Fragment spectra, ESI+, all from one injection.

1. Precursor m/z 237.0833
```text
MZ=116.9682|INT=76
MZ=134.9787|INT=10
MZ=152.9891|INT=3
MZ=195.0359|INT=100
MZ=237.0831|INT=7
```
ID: Likely calcium adduct ion: CaC8H21O3S+. (p = 0.93). Eluted at 2127 s.

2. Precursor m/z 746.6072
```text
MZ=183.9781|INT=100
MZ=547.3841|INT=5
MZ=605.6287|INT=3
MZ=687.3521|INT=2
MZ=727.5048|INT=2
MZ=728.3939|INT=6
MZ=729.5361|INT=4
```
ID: Ion formula probably C42H85NO7P+. A better scan would help confirm this. Eluted at 2165 s.

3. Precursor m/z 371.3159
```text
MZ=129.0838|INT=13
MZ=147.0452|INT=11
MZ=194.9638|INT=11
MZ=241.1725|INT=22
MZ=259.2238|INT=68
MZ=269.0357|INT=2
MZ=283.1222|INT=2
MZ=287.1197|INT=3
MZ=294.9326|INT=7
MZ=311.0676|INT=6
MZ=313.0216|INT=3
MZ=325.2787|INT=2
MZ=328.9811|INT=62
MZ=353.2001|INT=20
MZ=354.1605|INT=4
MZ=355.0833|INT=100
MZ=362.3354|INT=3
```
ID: Ion formula C22H43O4+; adduct and structure open. A better scan would help confirm this. Much of the strong signal is not assigned to this ion. Eluted at 2276 s.

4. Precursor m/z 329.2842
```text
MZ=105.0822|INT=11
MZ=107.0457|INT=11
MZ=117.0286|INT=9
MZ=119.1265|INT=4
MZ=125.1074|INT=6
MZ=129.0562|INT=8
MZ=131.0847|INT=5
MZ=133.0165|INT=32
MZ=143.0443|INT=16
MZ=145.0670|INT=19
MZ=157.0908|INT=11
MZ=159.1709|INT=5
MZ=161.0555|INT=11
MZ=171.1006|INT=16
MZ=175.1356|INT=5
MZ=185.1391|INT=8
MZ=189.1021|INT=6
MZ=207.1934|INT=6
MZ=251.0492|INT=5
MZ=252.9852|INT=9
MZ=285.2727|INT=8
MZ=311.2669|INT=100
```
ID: Ion formula C23H37O+; adduct and structure open. A better scan would help confirm this. Much of the strong signal is not assigned to this ion. Eluted at 2296 s.

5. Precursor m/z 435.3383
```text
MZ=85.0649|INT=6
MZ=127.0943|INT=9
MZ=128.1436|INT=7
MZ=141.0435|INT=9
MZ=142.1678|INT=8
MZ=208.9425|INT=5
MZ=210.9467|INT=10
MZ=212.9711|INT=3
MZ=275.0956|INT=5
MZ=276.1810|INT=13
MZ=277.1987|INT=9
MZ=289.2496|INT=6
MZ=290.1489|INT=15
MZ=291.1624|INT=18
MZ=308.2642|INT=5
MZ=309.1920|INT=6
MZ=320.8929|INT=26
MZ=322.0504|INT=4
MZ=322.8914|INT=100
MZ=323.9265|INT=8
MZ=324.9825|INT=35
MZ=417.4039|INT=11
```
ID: Small ions: 128.1436 C8H18N+, 85.0649 C5H9O+. No formula scored well. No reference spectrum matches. Eluted at 2308 s.

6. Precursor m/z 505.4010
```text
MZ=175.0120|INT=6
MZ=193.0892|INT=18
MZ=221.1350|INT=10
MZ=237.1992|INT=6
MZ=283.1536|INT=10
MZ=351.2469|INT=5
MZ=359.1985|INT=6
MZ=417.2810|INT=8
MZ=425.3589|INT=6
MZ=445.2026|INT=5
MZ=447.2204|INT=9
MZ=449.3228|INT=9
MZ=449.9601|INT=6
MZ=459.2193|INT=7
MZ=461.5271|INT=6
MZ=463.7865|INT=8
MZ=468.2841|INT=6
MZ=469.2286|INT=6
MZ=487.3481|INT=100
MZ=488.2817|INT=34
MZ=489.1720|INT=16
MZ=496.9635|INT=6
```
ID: Ion formula probably C30H53N2O4+. A better scan would help confirm this. Much of the strong signal is not assigned to this ion. Eluted at 2387 s.

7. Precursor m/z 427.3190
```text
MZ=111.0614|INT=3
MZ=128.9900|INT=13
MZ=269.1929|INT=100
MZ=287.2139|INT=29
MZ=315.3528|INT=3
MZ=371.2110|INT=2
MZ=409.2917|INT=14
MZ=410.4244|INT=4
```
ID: Ion formula probably C28H43O3+. This ion alone may not settle the call. Eluted at 2398 s.

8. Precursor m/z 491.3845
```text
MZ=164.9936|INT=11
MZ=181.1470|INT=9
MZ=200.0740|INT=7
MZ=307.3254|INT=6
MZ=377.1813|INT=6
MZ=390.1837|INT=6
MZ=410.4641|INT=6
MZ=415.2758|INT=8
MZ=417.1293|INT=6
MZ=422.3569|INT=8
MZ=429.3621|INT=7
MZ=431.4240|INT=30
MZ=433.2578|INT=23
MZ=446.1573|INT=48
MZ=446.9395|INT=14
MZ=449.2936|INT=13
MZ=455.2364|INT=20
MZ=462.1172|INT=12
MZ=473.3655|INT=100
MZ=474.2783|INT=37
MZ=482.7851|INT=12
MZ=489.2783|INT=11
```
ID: Ion formula probably C29H51N2O4+. Much of the strong signal is not assigned to this ion. Eluted at 2406 s.

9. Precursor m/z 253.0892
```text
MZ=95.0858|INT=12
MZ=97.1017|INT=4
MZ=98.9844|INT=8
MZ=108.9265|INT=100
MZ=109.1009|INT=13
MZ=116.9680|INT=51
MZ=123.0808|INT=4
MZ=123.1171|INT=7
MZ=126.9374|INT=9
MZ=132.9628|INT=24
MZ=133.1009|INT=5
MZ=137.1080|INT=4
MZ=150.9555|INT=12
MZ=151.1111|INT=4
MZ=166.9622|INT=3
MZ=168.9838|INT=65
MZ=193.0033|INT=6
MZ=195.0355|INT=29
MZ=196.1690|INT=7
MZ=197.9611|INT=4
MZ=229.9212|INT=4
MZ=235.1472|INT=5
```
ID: Small ions: 133.1009 C10H13+, 123.1171 C9H15+, 109.1009 C8H13+, 95.0858 C7H11+. No formula scored well. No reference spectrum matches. Eluted at 2507 s.

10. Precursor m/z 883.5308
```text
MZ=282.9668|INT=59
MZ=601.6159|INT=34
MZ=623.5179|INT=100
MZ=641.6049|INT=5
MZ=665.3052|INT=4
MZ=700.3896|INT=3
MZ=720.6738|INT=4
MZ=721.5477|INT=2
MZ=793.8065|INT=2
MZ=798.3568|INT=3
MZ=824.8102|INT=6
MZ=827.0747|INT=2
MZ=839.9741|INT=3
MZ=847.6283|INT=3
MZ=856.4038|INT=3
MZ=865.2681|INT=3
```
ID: Ion C45H81NaO13P+, likely [M+Na]+ of C45H81O13P; structure open. Class: Glycerophospholipids. A better scan would help confirm this. (p = 0.90). Eluted at 2531 s.

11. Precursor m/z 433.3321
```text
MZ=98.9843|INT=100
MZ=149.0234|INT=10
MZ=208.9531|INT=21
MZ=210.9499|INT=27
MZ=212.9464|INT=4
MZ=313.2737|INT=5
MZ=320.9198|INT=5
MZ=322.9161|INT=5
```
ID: Ion formula probably C27H45O4+. Much of the strong signal is not assigned to this ion. Eluted at 2562 s.

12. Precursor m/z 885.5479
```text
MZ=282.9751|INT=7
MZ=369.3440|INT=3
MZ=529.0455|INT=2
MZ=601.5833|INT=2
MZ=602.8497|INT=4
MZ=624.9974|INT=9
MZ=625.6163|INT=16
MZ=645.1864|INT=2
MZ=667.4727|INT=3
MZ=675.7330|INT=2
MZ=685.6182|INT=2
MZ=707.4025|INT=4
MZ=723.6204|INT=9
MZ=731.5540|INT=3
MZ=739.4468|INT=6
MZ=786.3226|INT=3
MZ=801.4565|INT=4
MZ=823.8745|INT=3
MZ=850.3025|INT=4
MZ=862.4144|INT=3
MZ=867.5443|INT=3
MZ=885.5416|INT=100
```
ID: Ion formula probably C45H83NaO13P+. A better scan would help confirm this. Eluted at 2572 s.

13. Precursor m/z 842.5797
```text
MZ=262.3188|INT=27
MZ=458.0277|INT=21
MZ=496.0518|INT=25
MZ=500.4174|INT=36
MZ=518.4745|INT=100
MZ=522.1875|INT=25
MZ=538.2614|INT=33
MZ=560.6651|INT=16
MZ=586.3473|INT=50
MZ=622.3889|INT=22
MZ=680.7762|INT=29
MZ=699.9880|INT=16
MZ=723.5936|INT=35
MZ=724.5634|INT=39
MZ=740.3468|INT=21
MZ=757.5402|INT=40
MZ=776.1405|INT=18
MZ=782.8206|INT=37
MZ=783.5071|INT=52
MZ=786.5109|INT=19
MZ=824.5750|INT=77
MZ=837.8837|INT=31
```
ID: Precursor loses C3H9N to 783.5071, C12H20O10 to 518.4745. No formula scored well. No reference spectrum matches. Eluted at 2583 s.

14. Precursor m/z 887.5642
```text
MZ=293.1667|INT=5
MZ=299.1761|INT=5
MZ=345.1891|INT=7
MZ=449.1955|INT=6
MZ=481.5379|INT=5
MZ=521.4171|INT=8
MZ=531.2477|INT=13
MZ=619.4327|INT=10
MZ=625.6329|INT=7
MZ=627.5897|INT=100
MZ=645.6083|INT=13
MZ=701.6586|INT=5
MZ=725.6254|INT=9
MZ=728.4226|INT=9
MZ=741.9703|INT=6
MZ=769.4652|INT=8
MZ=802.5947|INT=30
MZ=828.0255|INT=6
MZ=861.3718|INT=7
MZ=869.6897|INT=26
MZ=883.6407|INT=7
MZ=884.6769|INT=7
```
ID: Ion formula probably C47H84O13P+. This ion alone may not settle the call. (p = 0.65). Eluted at 2607 s.
Peaks: 769.4652 C41H70O11P+ | 627.5897 C39H79O5+ | 619.4327 C33H64O8P+ | 299.1761 C16H28O3P+

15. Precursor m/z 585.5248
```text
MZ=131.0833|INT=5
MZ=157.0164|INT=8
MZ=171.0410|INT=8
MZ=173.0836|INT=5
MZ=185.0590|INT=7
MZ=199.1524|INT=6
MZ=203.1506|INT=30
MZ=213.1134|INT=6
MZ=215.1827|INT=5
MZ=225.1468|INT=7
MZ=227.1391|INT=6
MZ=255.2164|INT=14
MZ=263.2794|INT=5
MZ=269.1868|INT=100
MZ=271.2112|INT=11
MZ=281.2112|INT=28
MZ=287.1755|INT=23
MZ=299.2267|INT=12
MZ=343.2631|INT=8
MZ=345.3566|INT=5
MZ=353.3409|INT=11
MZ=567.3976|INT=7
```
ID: Ion formula probably C39H69O3+. A better scan would help confirm this. Much of the strong signal is not assigned to this ion. Eluted at 2611 s.

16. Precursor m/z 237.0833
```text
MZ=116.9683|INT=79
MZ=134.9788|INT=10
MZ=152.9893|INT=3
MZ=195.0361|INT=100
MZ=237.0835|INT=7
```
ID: Likely calcium adduct ion: CaC8H21O3S+. (p = 0.93). Eluted at 2616 s.

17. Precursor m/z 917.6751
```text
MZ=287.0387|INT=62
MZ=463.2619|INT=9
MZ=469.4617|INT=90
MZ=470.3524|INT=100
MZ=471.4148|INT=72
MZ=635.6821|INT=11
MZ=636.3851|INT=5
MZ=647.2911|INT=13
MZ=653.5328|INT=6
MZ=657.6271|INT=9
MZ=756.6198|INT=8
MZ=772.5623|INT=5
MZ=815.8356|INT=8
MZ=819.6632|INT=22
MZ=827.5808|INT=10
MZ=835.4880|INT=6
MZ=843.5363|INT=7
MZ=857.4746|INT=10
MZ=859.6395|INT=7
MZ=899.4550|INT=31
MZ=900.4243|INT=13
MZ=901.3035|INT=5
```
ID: Ion formula probably C53H94N2O8P+. (p = 0.53). Eluted at 2632 s.
Peaks: 827.5808 C49H82NO7P+• | 772.5623 C46H79NO6P+ | 635.6821 C42H87N2O+ | 471.4148 C27H55N2O4+ | 469.4617 C30H61O3+

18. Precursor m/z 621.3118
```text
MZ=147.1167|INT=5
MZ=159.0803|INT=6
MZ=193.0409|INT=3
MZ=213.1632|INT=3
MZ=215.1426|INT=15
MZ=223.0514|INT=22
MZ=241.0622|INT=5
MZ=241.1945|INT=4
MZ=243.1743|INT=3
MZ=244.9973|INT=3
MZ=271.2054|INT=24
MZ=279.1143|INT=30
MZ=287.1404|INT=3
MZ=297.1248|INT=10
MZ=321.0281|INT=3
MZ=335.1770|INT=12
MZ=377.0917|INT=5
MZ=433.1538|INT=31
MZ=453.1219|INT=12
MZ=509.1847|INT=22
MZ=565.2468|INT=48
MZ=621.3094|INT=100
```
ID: Ion formula probably C33H51O7P2+. (p = 0.72). Eluted at 2639 s.
Candidates for C33H50O7P2 [M+H]+, with the chance of each: CC(C)(C)c1ccc(OP2OCC3(CO2)COP(=O)(Oc2ccc(C(C)(C)C)cc2C(C)(C)C)OC3)c(C(C)(C)C)c1 (11%) | CC(C)(C)c1ccc(OP2(=O)OCC3(CO2)COP(=O)(c2ccc(C(C)(C)C)cc2C(C)(C)C)OC3)c(C(C)(C)C)c1 (in silico) (3%) | none of these (86%)
Peaks: 621.3094 C33H51O7P2+ (precursor) | 565.2468 C29H43O7P2+ | 509.1847 C25H35O7P2+ | 453.1219 C21H27O7P2+ | 433.1538 C19H31O7P2+ | 377.0917 C15H23O7P2+ | 335.1770 C19H28O3P+ | 321.0281 C11H15O7P2+ | 297.1248 C15H22O4P+ | 287.1404 C14H24O4P+ | 279.1143 C15H20O3P+ | 271.2054 C19H27O+ | 244.9973 C5H11O7P2+ | 243.1743 C17H23O+ | 241.1945 C18H25+ | 241.0622 C11H14O4P+ | 223.0514 C11H12O3P+ | 215.1426 C15H19O+ | 213.1632 C16H21+ | 159.0803 C11H11O+ | 147.1167 C11H15+

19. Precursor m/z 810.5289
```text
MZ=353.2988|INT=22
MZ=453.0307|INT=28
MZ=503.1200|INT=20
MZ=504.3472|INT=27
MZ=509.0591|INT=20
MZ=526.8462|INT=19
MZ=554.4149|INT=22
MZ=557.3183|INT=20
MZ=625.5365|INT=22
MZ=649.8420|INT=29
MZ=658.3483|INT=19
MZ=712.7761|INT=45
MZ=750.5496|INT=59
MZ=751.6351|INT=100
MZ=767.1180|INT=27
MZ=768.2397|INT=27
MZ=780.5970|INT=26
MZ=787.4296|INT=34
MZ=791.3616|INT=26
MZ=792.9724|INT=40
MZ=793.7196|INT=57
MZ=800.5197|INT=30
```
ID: Ion formula probably C44H77NO10P+. Eluted at 2667 s.

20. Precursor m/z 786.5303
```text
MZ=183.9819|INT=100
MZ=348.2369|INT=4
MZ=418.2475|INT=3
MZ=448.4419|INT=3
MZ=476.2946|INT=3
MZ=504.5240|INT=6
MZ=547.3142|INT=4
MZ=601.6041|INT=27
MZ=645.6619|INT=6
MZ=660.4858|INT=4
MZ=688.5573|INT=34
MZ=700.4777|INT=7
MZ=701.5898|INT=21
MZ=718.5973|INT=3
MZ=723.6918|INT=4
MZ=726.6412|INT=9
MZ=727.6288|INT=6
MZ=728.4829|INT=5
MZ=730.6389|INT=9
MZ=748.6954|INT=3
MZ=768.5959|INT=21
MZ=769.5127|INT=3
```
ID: Ion formula probably C42H77NO10P+. A better scan would help confirm this. Much of the strong signal is not assigned to this ion. Eluted at 2668 s.

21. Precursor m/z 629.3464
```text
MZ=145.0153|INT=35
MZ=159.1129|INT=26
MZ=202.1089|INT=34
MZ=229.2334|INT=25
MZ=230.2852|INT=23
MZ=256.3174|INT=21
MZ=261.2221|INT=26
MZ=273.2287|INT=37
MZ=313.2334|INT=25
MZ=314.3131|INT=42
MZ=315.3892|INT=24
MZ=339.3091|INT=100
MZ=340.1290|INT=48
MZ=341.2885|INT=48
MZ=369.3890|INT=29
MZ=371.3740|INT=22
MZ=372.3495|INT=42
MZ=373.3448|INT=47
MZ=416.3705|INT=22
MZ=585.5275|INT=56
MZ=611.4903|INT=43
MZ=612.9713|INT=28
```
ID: Small ions: 159.1129 C7H15N2O2+. No formula scored well. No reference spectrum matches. Eluted at 2692 s.

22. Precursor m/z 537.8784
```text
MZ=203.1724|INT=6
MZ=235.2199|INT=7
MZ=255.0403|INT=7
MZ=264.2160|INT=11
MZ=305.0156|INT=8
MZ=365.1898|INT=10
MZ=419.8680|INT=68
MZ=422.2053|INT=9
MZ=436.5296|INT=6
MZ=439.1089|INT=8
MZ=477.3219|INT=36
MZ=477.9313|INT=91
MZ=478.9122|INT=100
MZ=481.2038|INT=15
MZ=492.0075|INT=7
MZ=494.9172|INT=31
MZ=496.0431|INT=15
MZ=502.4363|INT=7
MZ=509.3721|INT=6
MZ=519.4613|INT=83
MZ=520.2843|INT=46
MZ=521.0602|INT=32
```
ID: Likely inorganic or metal-containing ion. A better scan would help confirm this. (p = 0.78). Eluted at 2758 s.

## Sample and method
Organism: Homo sapiens
Mass spectrometer: LTQ Orbitrap Velos
Treatment: mock infection
Extract: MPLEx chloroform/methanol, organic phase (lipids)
Material: cultured lung cells, lipid extract
Time: 0 h
Strain: Calu-3
Method: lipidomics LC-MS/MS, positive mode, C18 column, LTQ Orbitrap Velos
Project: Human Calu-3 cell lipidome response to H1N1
